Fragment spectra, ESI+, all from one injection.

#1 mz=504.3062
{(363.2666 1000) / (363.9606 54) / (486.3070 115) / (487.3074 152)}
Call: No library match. Formula candidates: C25H47NO7P+ (score 0.09, explains 76%). Observed at 16.8 min.

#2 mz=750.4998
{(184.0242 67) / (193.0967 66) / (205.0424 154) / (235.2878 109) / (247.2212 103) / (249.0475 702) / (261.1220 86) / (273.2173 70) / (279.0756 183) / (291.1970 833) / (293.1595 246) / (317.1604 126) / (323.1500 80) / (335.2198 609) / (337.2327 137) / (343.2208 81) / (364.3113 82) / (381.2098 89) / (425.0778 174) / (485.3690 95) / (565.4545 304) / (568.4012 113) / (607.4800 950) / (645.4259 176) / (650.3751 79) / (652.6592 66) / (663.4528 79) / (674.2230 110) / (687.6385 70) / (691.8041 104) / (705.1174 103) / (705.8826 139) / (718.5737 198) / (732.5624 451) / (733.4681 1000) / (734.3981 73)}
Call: The ion is C38H72NO13+. This scan alone may not settle the call. Observed at 17.0 min.

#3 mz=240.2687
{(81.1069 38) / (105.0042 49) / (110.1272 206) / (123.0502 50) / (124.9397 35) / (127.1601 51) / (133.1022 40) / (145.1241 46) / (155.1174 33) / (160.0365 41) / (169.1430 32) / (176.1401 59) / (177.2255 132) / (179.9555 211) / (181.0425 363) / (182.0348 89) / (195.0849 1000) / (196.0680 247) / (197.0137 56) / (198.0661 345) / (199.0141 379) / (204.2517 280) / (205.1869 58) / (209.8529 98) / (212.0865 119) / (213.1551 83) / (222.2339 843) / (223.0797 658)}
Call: Tentative composition C16H34N+. Much of the strong signal is not assigned to this ion. Observed at 17.4 min.

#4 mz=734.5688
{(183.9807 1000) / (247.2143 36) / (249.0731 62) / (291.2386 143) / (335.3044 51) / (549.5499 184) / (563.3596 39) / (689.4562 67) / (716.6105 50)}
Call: The ion is C40H81NO8P+. This scan alone may not settle the call. Observed at 17.4 min.

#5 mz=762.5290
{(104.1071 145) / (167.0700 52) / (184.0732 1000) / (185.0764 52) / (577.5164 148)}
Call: Likely formula C40H76NO10P ([M+H]+, ion C40H77NO10P+). Likely class: Glycerophospholipids. Observed at 18.0 min.
Peak formulas, by exact mass: 104.1071: C5H14NO+; 167.0700: C9H11O3+; 184.0732: C5H15NO4P+

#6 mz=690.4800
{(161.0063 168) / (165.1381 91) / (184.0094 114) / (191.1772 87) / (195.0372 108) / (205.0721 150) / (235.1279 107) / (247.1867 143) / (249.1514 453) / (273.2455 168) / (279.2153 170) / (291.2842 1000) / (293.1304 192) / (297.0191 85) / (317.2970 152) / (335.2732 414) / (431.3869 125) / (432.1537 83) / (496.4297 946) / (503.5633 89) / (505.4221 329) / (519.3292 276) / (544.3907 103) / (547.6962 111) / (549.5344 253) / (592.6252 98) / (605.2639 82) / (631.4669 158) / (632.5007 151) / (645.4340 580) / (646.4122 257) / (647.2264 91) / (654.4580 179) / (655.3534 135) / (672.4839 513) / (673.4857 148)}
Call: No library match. No formula scored well. Neutral losses: 2 H2O to 654.4580. Fragments with one fitting formula: 165.1381 C10H17N2+. Observed at 18.1 min.

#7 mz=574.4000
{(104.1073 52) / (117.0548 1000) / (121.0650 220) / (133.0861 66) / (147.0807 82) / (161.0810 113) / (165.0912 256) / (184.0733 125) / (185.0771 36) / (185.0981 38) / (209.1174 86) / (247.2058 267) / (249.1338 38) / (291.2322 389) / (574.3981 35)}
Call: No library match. No formula scored well. Fragments with one fitting formula: 133.0861 C6H13O3+, 121.0650 C8H9O+, 117.0548 C5H9O3+, 104.1073 C5H14NO+. Observed at 18.7 min.

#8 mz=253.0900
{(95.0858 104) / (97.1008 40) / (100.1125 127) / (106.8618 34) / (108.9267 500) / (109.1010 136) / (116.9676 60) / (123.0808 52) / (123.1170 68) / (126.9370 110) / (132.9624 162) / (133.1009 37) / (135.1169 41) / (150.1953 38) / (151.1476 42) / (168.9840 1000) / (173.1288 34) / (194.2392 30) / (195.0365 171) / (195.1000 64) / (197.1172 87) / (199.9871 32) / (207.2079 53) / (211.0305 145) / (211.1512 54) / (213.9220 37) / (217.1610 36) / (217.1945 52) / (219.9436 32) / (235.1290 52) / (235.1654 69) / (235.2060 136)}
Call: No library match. No formula scored well. Fragments with one fitting formula: 123.1170 C9H15+, 123.0808 C8H11O+, 109.1010 C8H13+, 95.0858 C7H11+. Observed at 19.1 min.

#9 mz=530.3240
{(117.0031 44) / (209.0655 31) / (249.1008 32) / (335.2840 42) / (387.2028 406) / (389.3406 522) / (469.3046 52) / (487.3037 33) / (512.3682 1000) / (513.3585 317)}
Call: The ion is C27H49NO7P+. This scan alone may not settle the call. Much of the strong signal is not assigned to this ion. Observed at 19.4 min.

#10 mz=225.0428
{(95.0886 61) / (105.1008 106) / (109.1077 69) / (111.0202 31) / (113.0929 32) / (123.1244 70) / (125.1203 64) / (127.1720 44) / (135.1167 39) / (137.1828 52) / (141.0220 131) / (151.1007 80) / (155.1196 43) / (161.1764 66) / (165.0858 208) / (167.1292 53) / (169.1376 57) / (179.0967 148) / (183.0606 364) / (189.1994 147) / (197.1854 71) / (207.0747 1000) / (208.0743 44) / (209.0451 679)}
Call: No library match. No formula scored well. Observed at 19.5 min.

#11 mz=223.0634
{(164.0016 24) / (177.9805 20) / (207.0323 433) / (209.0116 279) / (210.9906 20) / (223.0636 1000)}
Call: Reads as siloxane background ion. Observed at 20.0 min.

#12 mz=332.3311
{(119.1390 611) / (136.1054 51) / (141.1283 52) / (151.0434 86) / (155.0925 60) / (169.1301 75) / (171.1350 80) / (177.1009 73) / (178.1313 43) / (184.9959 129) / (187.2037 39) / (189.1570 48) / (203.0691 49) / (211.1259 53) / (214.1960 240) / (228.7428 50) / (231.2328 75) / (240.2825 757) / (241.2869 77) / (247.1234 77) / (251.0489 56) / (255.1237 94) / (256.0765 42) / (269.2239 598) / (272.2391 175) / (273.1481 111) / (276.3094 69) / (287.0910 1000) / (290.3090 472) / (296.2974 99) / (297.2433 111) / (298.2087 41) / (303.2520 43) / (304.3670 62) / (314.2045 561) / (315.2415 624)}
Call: Tentative composition C23H42N+. Observed at 20.0 min.

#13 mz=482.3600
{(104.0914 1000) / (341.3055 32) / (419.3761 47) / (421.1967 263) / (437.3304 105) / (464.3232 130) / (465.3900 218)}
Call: The ion is C24H53NO6P+. This scan alone may not settle the call. Observed at 20.2 min.

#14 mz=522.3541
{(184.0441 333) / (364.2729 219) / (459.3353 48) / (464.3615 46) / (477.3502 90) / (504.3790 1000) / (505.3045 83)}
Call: Tentative composition C26H53NO7P+. This scan alone may not settle the call. Much of the strong signal is not assigned to this ion. Observed at 21.1 min.

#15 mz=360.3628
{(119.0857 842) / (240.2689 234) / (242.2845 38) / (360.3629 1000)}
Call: [M]+ of C25H46N; a weak lead is (4-ethylphenyl)methyl-dimethyl-tetradecylazanium, CCCCCCCCCCCCCC[N+](C)(C)Cc1ccc(CC)cc1 or something close to it. Likely class: Benzene and substituted derivatives. Observed at 21.1 min.
Peak formulas, by exact mass: 119.0857: C9H11+; 240.2689: C16H34N+; 242.2845: C16H36N+; 360.3629: C25H46N+ precursor
Ranked candidates for C25H46N [M]+: (4-ethylphenyl)methyl-dimethyl-tetradecylazanium, CCCCCCCCCCCCCC[N+](C)(C)Cc1ccc(CC)cc1, p=0.37; none of these, p=0.63

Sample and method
Sample origin: Mus musculus
Mass spectrometer: LTQ Orbitrap Velos
Study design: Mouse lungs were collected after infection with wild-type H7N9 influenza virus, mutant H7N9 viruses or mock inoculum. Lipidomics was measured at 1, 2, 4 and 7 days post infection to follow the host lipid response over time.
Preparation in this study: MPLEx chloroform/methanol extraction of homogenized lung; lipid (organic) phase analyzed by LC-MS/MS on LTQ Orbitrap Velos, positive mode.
Time: 2 days
Method: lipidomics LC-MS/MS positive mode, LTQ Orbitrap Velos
Material: lung
Data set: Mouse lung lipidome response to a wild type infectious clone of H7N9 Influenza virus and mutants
Keywords: omics, lipidomics, H7N9
Accession: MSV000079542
